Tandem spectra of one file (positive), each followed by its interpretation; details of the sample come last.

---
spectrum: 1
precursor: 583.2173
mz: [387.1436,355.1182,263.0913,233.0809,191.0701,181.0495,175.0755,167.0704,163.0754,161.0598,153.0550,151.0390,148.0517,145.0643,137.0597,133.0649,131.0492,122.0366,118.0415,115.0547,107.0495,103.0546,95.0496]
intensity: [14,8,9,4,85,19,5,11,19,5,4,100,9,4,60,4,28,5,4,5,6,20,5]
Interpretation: Ion C31H35O11+, likely [M+H]+ of C31H34O11; structure open. Likely class: Furanoid lignans. Collision energy 27.5.
Annotated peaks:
- 95.0496: C6H7O+
- 103.0546: C8H7+
- 107.0495: C7H7O+
- 115.0547: C9H7+
- 131.0492: C9H7O+
- 133.0649: C9H9O+
- 137.0597: C8H9O2+
- 145.0643: C10H9O+
- 151.0390: C8H7O3+
- 153.0550: C8H9O3+
- 161.0598: C10H9O2+
- 163.0754: C10H11O2+
- 167.0704: C9H11O3+
- 175.0755: C11H11O2+
- 181.0495: C9H9O4+
- 191.0701: C11H11O3+
- 233.0809: C13H13O4+
- 263.0913: C14H15O5+
- 355.1182: C20H19O6+
- 387.1436: C21H23O7+

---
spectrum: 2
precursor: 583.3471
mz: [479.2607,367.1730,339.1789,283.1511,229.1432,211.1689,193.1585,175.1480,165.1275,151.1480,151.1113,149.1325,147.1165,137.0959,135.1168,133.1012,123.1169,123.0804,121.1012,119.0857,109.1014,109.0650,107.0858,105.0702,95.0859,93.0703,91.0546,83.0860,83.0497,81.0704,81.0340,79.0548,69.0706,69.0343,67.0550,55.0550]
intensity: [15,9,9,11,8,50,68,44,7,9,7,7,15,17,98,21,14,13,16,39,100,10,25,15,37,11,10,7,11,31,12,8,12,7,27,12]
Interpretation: Tentative composition C31H51O10+. Collision energy 27.5.
Annotated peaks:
- 55.0550: C4H7+
- 67.0550: C5H7+
- 69.0343: C4H5O+
- 69.0706: C5H9+
- 79.0548: C6H7+
- 81.0340: C5H5O+
- 81.0704: C6H9+
- 83.0497: C5H7O+
- 83.0860: C6H11+
- 91.0546: C7H7+
- 93.0703: C7H9+
- 95.0859: C7H11+
- 105.0702: C8H9+
- 107.0858: C8H11+
- 109.0650: C7H9O+
- 109.1014: C8H13+
- 119.0857: C9H11+
- 121.1012: C9H13+
- 123.0804: C8H11O+
- 123.1169: C9H15+
- 133.1012: C10H13+
- 135.1168: C10H15+
- 137.0959: C9H13O+
- 147.1165: C11H15+
- 149.1325: C11H17+
- 151.1113: C10H15O+
- 151.1480: C11H19+
- 165.1275: C11H17O+
- 175.1480: C13H19+
- 193.1585: C13H21O+
- 211.1689: C13H23O2+
- 229.1432: C12H21O4+

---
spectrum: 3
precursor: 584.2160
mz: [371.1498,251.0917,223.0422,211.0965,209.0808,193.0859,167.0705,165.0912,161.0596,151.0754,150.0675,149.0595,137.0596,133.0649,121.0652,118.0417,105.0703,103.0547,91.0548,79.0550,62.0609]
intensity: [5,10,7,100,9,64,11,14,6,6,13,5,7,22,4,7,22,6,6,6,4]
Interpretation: Fragments with one fitting formula: 105.0703 C8H9+, 103.0547 C8H7+, 91.0548 C7H7+. Tentative formulas, best first: C23H38NO16+, score 0.21. Collision energy 27.5.

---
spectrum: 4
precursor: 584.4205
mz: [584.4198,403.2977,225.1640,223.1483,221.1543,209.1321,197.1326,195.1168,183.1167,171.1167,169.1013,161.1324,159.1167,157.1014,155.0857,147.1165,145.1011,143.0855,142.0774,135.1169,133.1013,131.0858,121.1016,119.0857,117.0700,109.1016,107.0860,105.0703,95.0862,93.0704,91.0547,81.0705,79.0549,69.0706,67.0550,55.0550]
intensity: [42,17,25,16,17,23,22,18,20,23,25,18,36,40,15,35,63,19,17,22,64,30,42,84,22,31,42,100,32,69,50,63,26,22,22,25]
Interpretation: Fragments with one fitting formula: 171.1167 C13H15+, 169.1013 C13H13+, 161.1324 C12H17+, 159.1167 C12H15+, 157.1014 C12H13+, 155.0857 C12H11+, 147.1165 C11H15+, 145.1011 C11H13+, 143.0855 C11H11+, 135.1169 C10H15+, 133.1013 C10H13+, 131.0858 C10H11+, 121.1016 C9H13+, 119.0857 C9H11+, 117.0700 C9H9+, 109.1016 C8H13+, 107.0860 C8H11+, 105.0703 C8H9+, 95.0862 C7H11+, 93.0704 C7H9+, 91.0547 C7H7+, 81.0705 C6H9+, 79.0549 C6H7+, 69.0706 C5H9+. Commonly read as 91.0547 (benzyl or tropylium), though other structures fit. Tentative formulas, best first: C38H54N3O2+, score 0.22. Collision energy 27.5.

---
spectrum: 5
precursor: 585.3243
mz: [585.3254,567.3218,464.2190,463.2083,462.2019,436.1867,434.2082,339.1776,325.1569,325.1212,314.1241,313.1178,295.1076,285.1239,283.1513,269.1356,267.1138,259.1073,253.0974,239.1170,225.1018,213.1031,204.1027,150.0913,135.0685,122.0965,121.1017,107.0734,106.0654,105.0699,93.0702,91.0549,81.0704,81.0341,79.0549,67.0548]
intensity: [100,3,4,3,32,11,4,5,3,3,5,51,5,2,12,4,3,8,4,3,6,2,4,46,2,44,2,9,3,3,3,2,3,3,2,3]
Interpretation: Fragments with one fitting formula: 150.0913 C9H12NO+, 122.0965 C8H12N+, 106.0654 C7H8N+, 105.0699 C8H9+, 93.0702 C7H9+, 81.0704 C6H9+, 81.0341 C5H5O+, 67.0548 C5H7+. Collision energy 27.5.

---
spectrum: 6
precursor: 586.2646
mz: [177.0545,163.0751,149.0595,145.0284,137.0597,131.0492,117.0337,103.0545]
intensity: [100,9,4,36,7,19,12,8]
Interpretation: Tentative composition C31H40NO10+. Collision energy 27.5.
Annotated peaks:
- 103.0545: C8H7+
- 117.0337: C8H5O+
- 131.0492: C9H7O+
- 137.0597: C8H9O2+
- 145.0284: C9H5O2+
- 149.0595: C9H9O2+
- 163.0751: C10H11O2+
- 177.0545: C10H9O3+

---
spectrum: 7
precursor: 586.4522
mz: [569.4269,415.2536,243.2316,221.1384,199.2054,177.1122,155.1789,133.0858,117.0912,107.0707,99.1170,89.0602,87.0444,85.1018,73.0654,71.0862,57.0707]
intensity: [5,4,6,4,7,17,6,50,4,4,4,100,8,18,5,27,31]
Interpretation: [M+NH4]+ of C29H60O10; a weak lead is CCCCCCCCCCCOCCOCCOCCOCCOCCOCCOCCOCCOCCO or something close to it. Likely class: Organooxygen compounds. Collision energy 27.5.
Annotated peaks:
- 57.0707: C4H9+
- 71.0862: C5H11+
- 73.0654: C4H9O+
- 85.1018: C6H13+
- 87.0444: C4H7O2+
- 89.0602: C4H9O2+
- 99.1170: C7H15+
- 107.0707: C4H11O3+
- 117.0912: C6H13O2+
- 133.0858: C6H13O3+
- 155.1789: C11H23+
- 177.1122: C8H17O4+
- 199.2054: C13H27O+
- 221.1384: C10H21O5+
- 243.2316: C15H31O2+
- 415.2536: C18H39O10+
- 569.4269: C29H61O10+ loss of NH3
Chance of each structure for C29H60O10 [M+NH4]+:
- 0.62 CCCCCCCCCCCOCCOCCOCCOCCOCCOCCOCCOCCOCCO
- 0.38 something else

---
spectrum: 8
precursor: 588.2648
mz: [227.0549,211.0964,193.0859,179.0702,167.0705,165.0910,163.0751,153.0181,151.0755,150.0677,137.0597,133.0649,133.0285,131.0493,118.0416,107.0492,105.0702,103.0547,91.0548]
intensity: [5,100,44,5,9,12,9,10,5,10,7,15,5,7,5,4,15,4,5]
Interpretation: [M+NH4]+ of C27H38O13; a weak lead is COc1cc(C(O)C(CO)Oc2c(OC)cc(CCCO)cc2OC)ccc1OC1OC(CO)C(O)C(O)C1O or something close to it. Likely class: Lignan glycosides. Collision energy 27.5.
Annotated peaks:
- 91.0548: C7H7+
- 103.0547: C8H7+
- 105.0702: C8H9+
- 107.0492: C7H7O+
- 131.0493: C9H7O+
- 133.0285: C8H5O2+
- 133.0649: C9H9O+
- 137.0597: C8H9O2+
- 150.0677: C9H10O2+•
- 151.0755: C9H11O2+
- 153.0181: C7H5O4+
- 163.0751: C10H11O2+
- 165.0910: C10H13O2+
- 167.0705: C9H11O3+
- 179.0702: C10H11O3+
- 193.0859: C11H13O3+
- 211.0964: C11H15O4+
- 227.0549: C10H11O6+

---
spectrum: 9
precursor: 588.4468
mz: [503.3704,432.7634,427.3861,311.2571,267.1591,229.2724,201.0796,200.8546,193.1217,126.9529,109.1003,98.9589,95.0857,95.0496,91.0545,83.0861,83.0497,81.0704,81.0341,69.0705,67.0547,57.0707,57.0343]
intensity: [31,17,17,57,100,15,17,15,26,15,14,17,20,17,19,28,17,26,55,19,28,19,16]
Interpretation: Ion C32H62NO8+, likely [M+NH4]+ of C32H58O8; structure open. Collision energy 27.5.
Annotated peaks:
- 57.0343: C3H5O+
- 57.0707: C4H9+
- 67.0547: C5H7+
- 69.0705: C5H9+
- 81.0341: C5H5O+
- 81.0704: C6H9+
- 83.0497: C5H7O+
- 83.0861: C6H11+
- 91.0545: C7H7+
- 95.0496: C6H7O+
- 95.0857: C7H11+
- 193.1217: C12H17O2+
- 201.0796: C12H11NO2+•
- 267.1591: C15H23O4+

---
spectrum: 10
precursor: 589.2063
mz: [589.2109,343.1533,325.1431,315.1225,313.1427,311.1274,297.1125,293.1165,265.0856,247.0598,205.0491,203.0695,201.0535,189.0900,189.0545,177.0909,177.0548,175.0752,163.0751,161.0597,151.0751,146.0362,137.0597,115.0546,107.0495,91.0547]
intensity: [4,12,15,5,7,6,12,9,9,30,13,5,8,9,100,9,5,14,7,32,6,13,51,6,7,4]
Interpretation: Tentative formulas, best first: C33H33O10+, score 0.90. If right, neutral C33H32O10, [M+H]+. Under C33H33O10+: fragments: 343.1533 C20H23O5+, 325.1431 C20H21O4+, 315.1225 C18H19O5+, 313.1427 C19H21O4+, 311.1274 C19H19O4+, 297.1125 C18H17O4+, 293.1165 C19H17O3+, 265.0856 C17H13O3+, 247.0598 C13H11O5+, 205.0491 C11H9O4+, 189.0545 C11H9O3+, 177.0909 C11H13O2+, 177.0548 C10H9O3+, 175.0752 C11H11O2+, 163.0751 C10H11O2+, 161.0597 C10H9O2+, 151.0751 C9H11O2+, 137.0597 C8H9O2+, 115.0546 C9H7+, 107.0495 C7H7O+, 91.0547 C7H7+. Collision energy 27.5.

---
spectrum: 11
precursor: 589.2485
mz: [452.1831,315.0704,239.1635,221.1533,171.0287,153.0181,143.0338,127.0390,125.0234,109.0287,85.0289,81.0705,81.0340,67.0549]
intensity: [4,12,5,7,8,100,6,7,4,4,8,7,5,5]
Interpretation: Tentative composition C27H41O14+. Collision energy 27.5.
Annotated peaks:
- 67.0549: C5H7+
- 81.0340: C5H5O+
- 81.0705: C6H9+
- 85.0289: C4H5O2+
- 109.0287: C6H5O2+
- 125.0234: C6H5O3+
- 127.0390: C6H7O3+
- 143.0338: C6H7O4+
- 153.0181: C7H5O4+
- 171.0287: C7H7O5+
- 221.1533: C14H21O2+
- 315.0704: C13H15O9+

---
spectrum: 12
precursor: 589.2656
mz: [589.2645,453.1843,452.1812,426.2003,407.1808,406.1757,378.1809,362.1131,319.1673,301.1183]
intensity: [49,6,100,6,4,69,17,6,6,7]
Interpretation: Tentative composition C32H37N4O7+. This spectrum alone may not be enough to confirm it. Collision energy 27.5.
Annotated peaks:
- 301.1183: C16H17N2O4+
- 362.1131: C20H16N3O4+
- 378.1809: C22H24N3O3+
- 406.1757: C23H24N3O4+
- 452.1812: C24H26N3O6+
- 589.2645: precursor

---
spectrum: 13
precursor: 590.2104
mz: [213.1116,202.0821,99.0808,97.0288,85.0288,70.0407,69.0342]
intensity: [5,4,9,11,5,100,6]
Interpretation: Fragments with one fitting formula: 99.0808 C6H11O+, 97.0288 C5H5O2+, 85.0288 C4H5O2+, 69.0342 C4H5O+. Tentative formulas, best first: C29H33N3NaO9+, score 0.11. Collision energy 27.5.

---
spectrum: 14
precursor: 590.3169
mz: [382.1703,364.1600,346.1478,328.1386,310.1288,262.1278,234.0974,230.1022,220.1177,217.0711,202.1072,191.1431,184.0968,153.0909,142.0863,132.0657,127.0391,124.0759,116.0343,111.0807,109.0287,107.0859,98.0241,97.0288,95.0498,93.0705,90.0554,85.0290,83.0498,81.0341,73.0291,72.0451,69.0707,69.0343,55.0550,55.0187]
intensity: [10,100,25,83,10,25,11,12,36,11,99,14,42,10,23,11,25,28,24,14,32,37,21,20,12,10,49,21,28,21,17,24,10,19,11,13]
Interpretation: Ion C28H48NO12+, likely [M+H]+ of C28H47NO12; structure open. Collision energy 27.5.
Annotated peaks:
- 55.0187: C3H3O+
- 55.0550: C4H7+
- 69.0343: C4H5O+
- 69.0707: C5H9+
- 72.0451: C3H6NO+
- 73.0291: C3H5O2+
- 81.0341: C5H5O+
- 83.0498: C5H7O+
- 85.0290: C4H5O2+
- 90.0554: C3H8NO2+
- 93.0705: C7H9+
- 95.0498: C6H7O+
- 97.0288: C5H5O2+
- 98.0241: C4H4NO2+
- 107.0859: C8H11+
- 109.0287: C6H5O2+
- 111.0807: C7H11O+
- 116.0343: C4H6NO3+
- 124.0759: C7H10NO+
- 127.0391: C6H7O3+
- 132.0657: C5H10NO3+
- 142.0863: C7H12NO2+
- 153.0909: C9H13O2+
- 184.0968: C9H14NO3+
- 191.1431: C13H19O+
- 202.1072: C9H16NO4+
- 217.0711: C9H13O6+
- 220.1177: C9H18NO5+
- 230.1022: C10H16NO5+
- 234.0974: C9H16NO6+
- 262.1278: C11H20NO6+
- 310.1288: C15H20NO6+
- 328.1386: C15H22NO7+
- 364.1600: C15H26NO9+
- 382.1703: C15H28NO10+

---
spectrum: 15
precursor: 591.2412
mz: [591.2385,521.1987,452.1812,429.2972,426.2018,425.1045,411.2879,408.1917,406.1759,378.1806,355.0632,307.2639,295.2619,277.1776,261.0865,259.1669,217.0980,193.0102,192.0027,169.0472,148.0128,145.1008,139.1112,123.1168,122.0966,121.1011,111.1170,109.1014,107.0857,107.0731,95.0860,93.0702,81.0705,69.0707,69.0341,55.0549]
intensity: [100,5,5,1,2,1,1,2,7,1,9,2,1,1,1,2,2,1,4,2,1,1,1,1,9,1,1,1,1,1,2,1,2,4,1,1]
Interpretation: Tentative composition C28H40NaO12+. Collision energy 27.5.
Annotated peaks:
- 55.0549: C4H7+
- 69.0341: C4H5O+
- 69.0707: C5H9+
- 81.0705: C6H9+
- 93.0702: C7H9+
- 95.0860: C7H11+
- 107.0857: C8H11+
- 109.1014: C8H13+
- 111.1170: C8H15+
- 121.1011: C9H13+
- 123.1168: C9H15+
- 139.1112: C9H15O+
- 145.1008: C11H13+
- 148.0128: C6H5NaO3+•
- 169.0472: C6H10NaO4+
- 192.0027: C7H5NaO5+•
- 193.0102: C7H6NaO5+
- 259.1669: C15H24NaO2+
- 277.1776: C15H26NaO3+
- 307.2639: C20H35O2+
- 355.0632: C13H16NaO10+
- 378.1806: C22H27NaO4+•
- 408.1917: C23H29NaO5+•
- 425.1045: C17H22NaO11+
- 426.2018: C23H31NaO6+•
- 521.1987: C24H34NaO11+ loss of C4H6O
- 591.2385: precursor

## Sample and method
Study organism: Stachyurus yunnanensis
Acquired on: Q Exactive
Study: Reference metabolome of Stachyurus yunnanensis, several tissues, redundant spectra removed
